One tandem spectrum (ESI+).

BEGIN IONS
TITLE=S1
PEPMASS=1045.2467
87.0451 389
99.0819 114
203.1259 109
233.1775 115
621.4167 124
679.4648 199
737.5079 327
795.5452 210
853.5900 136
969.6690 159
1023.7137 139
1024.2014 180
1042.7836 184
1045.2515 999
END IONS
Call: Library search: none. No formula scored well. Low-mass fragments fit 99.0819 C6H11O+, 87.0451 C4H7O2+. It comes off at 10.6 min.

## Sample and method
MS platform: maXis
Run type: blank
Project: Danone fermentation study
Keywords: fecal, fermentation, fermented foods
